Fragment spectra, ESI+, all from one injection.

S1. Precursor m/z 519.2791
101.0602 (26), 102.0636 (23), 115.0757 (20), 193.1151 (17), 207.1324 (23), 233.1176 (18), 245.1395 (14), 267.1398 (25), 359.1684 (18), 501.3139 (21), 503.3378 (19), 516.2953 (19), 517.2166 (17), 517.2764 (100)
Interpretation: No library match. No formula scored well. Small ions: 115.0757 C6H11O2+, 101.0602 C5H9O2+. Retention time: 4.2 min.

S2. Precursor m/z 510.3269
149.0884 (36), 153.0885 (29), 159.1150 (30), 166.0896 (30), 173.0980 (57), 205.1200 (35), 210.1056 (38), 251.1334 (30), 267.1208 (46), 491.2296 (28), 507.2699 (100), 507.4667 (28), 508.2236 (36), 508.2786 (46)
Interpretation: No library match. No formula scored well. Retention time: 4.2 min.

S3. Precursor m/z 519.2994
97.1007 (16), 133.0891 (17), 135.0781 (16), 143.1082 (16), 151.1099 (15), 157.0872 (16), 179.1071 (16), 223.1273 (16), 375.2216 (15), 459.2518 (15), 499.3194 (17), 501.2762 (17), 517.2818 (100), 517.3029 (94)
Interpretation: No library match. No formula scored well. Small ions: 97.1007 C7H13+. Retention time: 4.3 min.

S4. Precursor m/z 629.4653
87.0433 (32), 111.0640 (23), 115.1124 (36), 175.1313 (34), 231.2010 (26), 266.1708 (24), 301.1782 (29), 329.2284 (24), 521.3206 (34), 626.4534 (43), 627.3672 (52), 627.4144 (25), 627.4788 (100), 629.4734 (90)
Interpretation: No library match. No formula scored well. Small ions: 87.0433 C4H7O2+. Retention time: 8.6 min.
